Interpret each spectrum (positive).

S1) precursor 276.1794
(83.086 : 11)(C6H11+) (99.044 : 14)(C5H7O2+) (104.070 : 15)(C4H10NO2+) (107.085 : 17)(C8H11+) (109.065 : 20)(C7H9O+) (109.101 : 14)(C8H13+)
(125.096 : 18)(C8H13O+) (154.012 : 13) (159.853 : 15) (176.106 : 18)(C11H14NO+) (189.127 : 20) (190.130 : 28)
(194.117 : 100)(C11H16NO2+ (C2H10O3 lost)) (215.128 : 63)(C11H19O4+ (C2H7NO lost)) (258.185 : 38)
ID: Likely formula C13H25NO5 ([M+H]+, ion C13H26NO5+). This scan alone may not settle the call. Confidence 0.74. Retention time: 2.8 min.

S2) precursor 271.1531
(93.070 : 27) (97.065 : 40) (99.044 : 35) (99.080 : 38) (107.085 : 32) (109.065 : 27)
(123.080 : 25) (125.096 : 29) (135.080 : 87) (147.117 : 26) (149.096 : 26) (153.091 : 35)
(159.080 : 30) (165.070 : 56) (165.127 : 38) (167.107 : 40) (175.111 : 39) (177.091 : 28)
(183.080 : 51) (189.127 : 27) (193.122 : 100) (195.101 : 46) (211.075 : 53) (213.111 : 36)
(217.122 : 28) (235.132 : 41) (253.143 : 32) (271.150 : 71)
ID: Neutral losses: H2O to 253.143, 2 H2O to 235.132, 3 H2O to 217.122, C6H10O4 to 125.096. Candidate ion formulas, none certain: C14H23O5+ (84% of fragment height). If C14H23O5+: main product ions: 253.143 C14H21O4+, 235.132 C14H19O3+, 217.122 C14H17O2+, 213.111 C11H17O4+, 195.101 C11H15O3+, 193.122 C12H17O2+, 189.127 C13H17O+, 183.080 C13H11O+, 177.091 C11H13O2+, 175.111 C12H15O+, 167.107 C10H15O2+, 165.127 C11H17O+, 159.080 C11H11O+, 153.091 C9H13O2+, 149.096 C10H13O+, 147.117 C11H15+, 135.080 C9H11O+, 125.096 C8H13O+, 123.080 C8H11O+, 109.065 C7H9O+, 107.085 C8H11+, 99.080 C6H11O+, 99.044 C5H7O2+, 97.065 C6H9O+, 93.070 C7H9+. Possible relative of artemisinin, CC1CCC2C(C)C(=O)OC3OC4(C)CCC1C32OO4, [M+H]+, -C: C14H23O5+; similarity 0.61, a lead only. Retention time: 2.8 min.

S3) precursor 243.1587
(83.049 : 4)(C5H7O+) (99.044 : 13)(C5H7O2+) (101.060 : 24)(C5H9O2+) (107.085 : 5)(C8H11+) (109.065 : 4)(C7H9O+) (119.085 : 12)(C9H11+)
(123.044 : 6)(C7H7O2+) (123.080 : 8)(C8H11O+) (129.054 : 17)(C6H9O3+) (133.101 : 9)(C10H13+) (137.096 : 8)(C9H13O+) (147.080 : 22)(C10H11O+ (C3H12O3 lost))
(151.112 : 13)(C10H15O+ (C3H8O3 lost)) (161.096 : 35)(C11H13O+ (C2H10O3 lost)) (165.091 : 10)(C10H13O2+ (C3H10O2 lost)) (179.106 : 48)(C11H15O2+ (C2H8O2 lost)) (183.101 : 24)(C10H15O3+ (C3H8O lost)) (189.091 : 16)
(207.101 : 100) (225.111 : 9)
ID: Likely formula C13H22O4 ([M+H]+, ion C13H23O4+). Confidence 0.85. Retention time: 2.8 min.

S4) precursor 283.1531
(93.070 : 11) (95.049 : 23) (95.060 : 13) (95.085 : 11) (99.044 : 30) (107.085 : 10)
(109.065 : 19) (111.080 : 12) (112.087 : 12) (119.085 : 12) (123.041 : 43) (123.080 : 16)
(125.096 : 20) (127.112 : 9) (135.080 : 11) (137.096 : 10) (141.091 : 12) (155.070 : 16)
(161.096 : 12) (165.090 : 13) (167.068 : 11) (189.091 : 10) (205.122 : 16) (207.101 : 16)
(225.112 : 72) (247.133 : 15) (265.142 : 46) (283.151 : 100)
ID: Neutral losses: H2O to 265.142, 2 H2O to 247.133, C6H10O4 to 137.096. Low-mass fragments fit 155.070 C8H11O3+, 141.091 C8H13O2+, 137.096 C9H13O+, 135.080 C9H11O+, 127.112 C8H15O+, 125.096 C8H13O+, 123.080 C8H11O+, 119.085 C9H11+, 112.087 C5H10N3+, 111.080 C7H11O+, 109.065 C7H9O+, 107.085 C8H11+, 99.044 C5H7O2+, 95.085 C7H11+, 95.060 C5H7N2+, 95.049 C6H7O+, 93.070 C7H9+. Retention time: 2.8 min.

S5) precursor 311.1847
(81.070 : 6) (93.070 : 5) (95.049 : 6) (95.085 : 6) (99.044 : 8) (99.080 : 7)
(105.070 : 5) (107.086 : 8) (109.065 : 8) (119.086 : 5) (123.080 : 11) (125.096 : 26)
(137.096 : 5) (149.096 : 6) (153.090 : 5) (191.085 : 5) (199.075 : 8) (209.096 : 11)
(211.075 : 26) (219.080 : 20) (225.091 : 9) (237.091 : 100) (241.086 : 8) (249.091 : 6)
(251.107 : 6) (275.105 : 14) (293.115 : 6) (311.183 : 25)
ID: Best ion formula, uncertain: C17H27O5+. This scan alone may not settle the call. Much of the strong signal is not assigned to this ion. Retention time: 2.9 min.

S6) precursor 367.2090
(85.065 : 1)(C5H9O+) (93.070 : 1)(C7H9+) (95.049 : 2)(C6H7O+) (97.065 : 1)(C6H9O+) (99.044 : 3)(C5H7O2+) (101.060 : 1)(C5H9O2+)
(109.065 : 2)(C7H9O+) (111.080 : 1)(C7H11O+) (121.101 : 1)(C9H13+) (123.080 : 1)(C8H11O+) (125.096 : 1)(C8H13O+) (127.076 : 1)(C7H11O2+)
(137.059 : 2)(C8H9O2+) (139.075 : 1)(C8H11O2+) (145.101 : 1)(C11H13+) (165.090 : 2)(C10H13O2+) (175.112 : 1)(C12H15O+) (179.105 : 1)
(193.123 : 1)(C12H17O2+) (223.093 : 1)(C10H16NaO4+) (251.126 : 2) (267.156 : 2)(C13H24NaO4+) (279.157 : 1)(C14H24NaO4+ (C4H8O2 lost)) (309.167 : 4)(C15H26NaO5+ (C3H6O lost))
(331.189 : 1) (349.162 : 3) (349.199 : 10)(C18H30NaO5+ (H2O lost)) (367.210 : 100)(precursor)
ID: Best ion formula, uncertain: C18H32NaO6+. Confidence 0.74. Retention time: 2.9 min.

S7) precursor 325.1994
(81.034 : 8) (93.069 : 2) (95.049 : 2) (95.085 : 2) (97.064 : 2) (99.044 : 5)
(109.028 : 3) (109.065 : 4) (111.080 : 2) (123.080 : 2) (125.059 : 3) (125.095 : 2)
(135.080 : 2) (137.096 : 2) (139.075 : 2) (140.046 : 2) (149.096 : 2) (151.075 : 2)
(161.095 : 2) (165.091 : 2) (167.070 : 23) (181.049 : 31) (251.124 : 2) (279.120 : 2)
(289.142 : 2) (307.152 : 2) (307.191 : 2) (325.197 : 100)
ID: Candidate ion formulas, none certain: C18H29O5+ (89% of fragment height). If C18H29O5+: fragments: 181.049 C9H9O4+, 167.070 C9H11O3+, 165.091 C10H13O2+, 161.095 C11H13O+, 151.075 C9H11O2+, 149.096 C10H13O+, 139.075 C8H11O2+, 137.096 C9H13O+, 135.080 C9H11O+, 125.095 C8H13O+, 125.059 C7H9O2+, 123.080 C8H11O+, 111.080 C7H11O+, 109.065 C7H9O+, 109.028 C6H5O2+, 99.044 C5H7O2+, 97.064 C6H9O+, 95.085 C7H11+, 95.049 C6H7O+, 93.069 C7H9+, 81.034 C5H5O+. Retention time: 2.9 min.

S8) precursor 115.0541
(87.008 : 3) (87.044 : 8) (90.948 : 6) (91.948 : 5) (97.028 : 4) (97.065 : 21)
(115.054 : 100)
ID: Best ion formula, uncertain: C9H7+. May be an in-source fragment. Retention time: 3.0 min.

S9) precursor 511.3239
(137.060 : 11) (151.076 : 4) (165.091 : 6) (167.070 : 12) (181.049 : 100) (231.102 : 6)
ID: Low-mass fragments fit 167.070 C9H11O3+, 137.060 C8H9O2+. Retention time: 3.0 min.

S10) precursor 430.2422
(81.070 : 10)(C6H9+) (84.081 : 7)(C5H10N+ tetrahydropyridinium (piperidine type)) (99.044 : 7)(C5H7O2+) (102.091 : 8)(C5H12NO+) (115.039 : 12)(C5H7O3+ (piece *C(=O)CCC(=O)OC)) (123.117 : 23)(C9H15+)
(159.065 : 30)(C7H11O4+ (piece *CCOC(=O)CCC(=O)OC)) (176.092 : 4)(C7H14NO4+) (216.123 : 100)(C10H18NO4+) (430.243 : 32)(precursor)
ID: Likely COC(=O)CCC(=O)OCCN1C(C)(C)CC(OC(=O)CCC(=O)OC)CC1(C)C (C21H35NO8, [M+H]+). Likely class: Carboxylic acids and derivatives. Confidence 0.78. Retention time: 3.0 min.
Ranked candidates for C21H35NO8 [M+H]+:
  COC(=O)CCC(=O)OCCN1C(C)(C)CC(OC(=O)CCC(=O)OC)CC1(C)C, p=0.78
  something else, p=0.22

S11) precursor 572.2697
(107.049 : 4)(C7H7O+) (131.049 : 5)(C9H7O+) (151.075 : 4)(C9H11O2+) (161.059 : 8)(C10H9O2+) (163.075 : 18)(C10H11O2+) (167.070 : 100)(C9H11O3+)
(181.086 : 9)(C10H13O3+) (193.086 : 24)(C11H13O3+) (233.117 : 4)(C14H17O3+) (355.154 : 9) (387.179 : 6) (405.190 : 14)(C22H29O7+)
ID: [M+NH4]+ of C27H38O12; a weak lead is Ssioriside, COc1cc(CC(CO)C(COC2OCC(O)C(O)C2O)Cc2cc(OC)c(O)c(OC)c2)cc(OC)c1O or something close to it. Likely class: Lignan glycosides. Confidence 0.69. Retention time: 3.0 min.
Ranked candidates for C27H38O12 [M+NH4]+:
  Ssioriside, COc1cc(CC(CO)C(COC2OCC(O)C(O)C2O)Cc2cc(OC)c(O)c(OC)c2)cc(OC)c1O, p=0.69
  something else, p=0.31

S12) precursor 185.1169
(81.070 : 11)(C6H9+) (83.049 : 7)(C5H7O+) (85.065 : 15)(C5H9O+) (93.069 : 15)(C7H9+ (C3H8O3 lost)) (95.049 : 7)(C6H7O+ (C4H10O2 lost)) (95.085 : 9)(C7H11+ (C3H6O3 lost))
(97.065 : 13)(C6H9O+ (C4H8O2 lost)) (97.101 : 17)(C7H13+ (C3H4O3 lost)) (99.080 : 13)(C6H11O+ (C4H6O2 lost)) (107.085 : 38)(C8H11+ (C2H6O3 lost)) (109.065 : 20)(C7H9O+ (C3H8O2 lost)) (110.036 : 10)
(111.080 : 12)(C7H11O+ (C3H6O2 lost)) (121.101 : 20)(C9H13+ (CH2O2 + H2O lost)) (123.080 : 7)(C8H11O+ (C2H6O2 lost)) (125.059 : 57)(C7H9O2+ (C3H8O lost)) (125.096 : 38)(C8H13O+ (C2H4O2 lost)) (131.085 : 8)(C10H11+ (3 H2O lost))
(139.112 : 19)(C9H15O+ (CH2O2 lost)) (143.085 : 13) (149.096 : 23)(C10H13O+ (2 H2O lost)) (153.054 : 100) (154.062 : 29) (157.101 : 24)
(167.107 : 25)(C10H15O2+ (H2O lost)) (170.057 : 7) (170.109 : 28) (185.117 : 13)(precursor)
ID: Likely formula C10H16O3 ([M+H]+, ion C10H17O3+). Confidence 0.80. Retention time: 3.0 min.

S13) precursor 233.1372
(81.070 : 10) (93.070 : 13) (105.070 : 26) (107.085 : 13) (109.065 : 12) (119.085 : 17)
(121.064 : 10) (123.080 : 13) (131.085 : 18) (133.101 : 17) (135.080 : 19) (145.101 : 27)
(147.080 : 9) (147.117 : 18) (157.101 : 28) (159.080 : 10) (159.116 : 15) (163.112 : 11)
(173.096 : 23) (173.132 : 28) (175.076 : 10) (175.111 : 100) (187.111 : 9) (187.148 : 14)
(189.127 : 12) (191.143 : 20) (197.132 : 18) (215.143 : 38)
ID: Best ion formula, uncertain: C11H21O5+. This ion alone may not settle the call. Retention time: 3.1 min.

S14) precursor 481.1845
(137.059 : 100)(C8H9O2+) (265.085 : 14)(C17H13O3+) (285.112 : 9)(C17H17O4+) (297.111 : 10)(C18H17O4+)
ID: Best ion formula, uncertain: C27H29O8+. Confidence 0.86. Retention time: 3.1 min.

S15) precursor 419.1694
(81.034 : 13)(C5H5O+) (107.049 : 21)(C7H7O+) (123.044 : 11)(C7H7O2+) (145.065 : 28)(C10H9O+) (159.081 : 17)(C11H11O+) (161.059 : 11)(C10H9O2+)
(167.070 : 99)(C9H11O3+) (173.060 : 76)(C11H9O2+) (177.054 : 10)(C10H9O3+) (181.050 : 11)(C9H9O4+) (183.065 : 20)(C9H11O4+) (187.075 : 20)(C12H11O2+)
(190.062 : 26)(C11H10O3+•) (203.070 : 14)(C12H11O3+) (205.086 : 65)(C12H13O3+) (217.086 : 83)(C13H13O3+) (218.094 : 11)(C13H14O3+•) (219.100 : 36)(C13H15O3+)
(231.101 : 25)(C14H15O3+) (247.074 : 11) (247.096 : 11)(C14H15O4+) (291.102 : 13) (315.086 : 87)(C17H15O6+) (330.109 : 100)(C18H18O6+•)
(351.122 : 10)(C21H19O5+ (CH8O3 lost)) (369.132 : 21)(C21H21O6+ (CH6O2 lost)) (383.148 : 13)(C22H23O6+ (2 H2O lost)) (401.160 : 34)(C22H25O7+ (H2O lost))
ID: [M+H]+ of C22H26O8; best candidate, uncertain: syringaresinol, COc1cc(C2OCC3C(c4cc(OC)c(O)c(OC)c4)OCC23)cc(OC)c1O. Confidence 0.63. Retention time: 3.1 min.
Ranked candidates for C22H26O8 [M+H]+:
  syringaresinol, COc1cc(C2OCC3C(c4cc(OC)c(O)c(OC)c4)OCC23)cc(OC)c1O, p=0.63
  something else, p=0.37

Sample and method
Species named by the depositors: Homo sapiens
Mass spectrometer: Q Exactive
Setting: house
Extract: ethanol
Material: surface swab
Study: Homechem LCMS data
Keywords: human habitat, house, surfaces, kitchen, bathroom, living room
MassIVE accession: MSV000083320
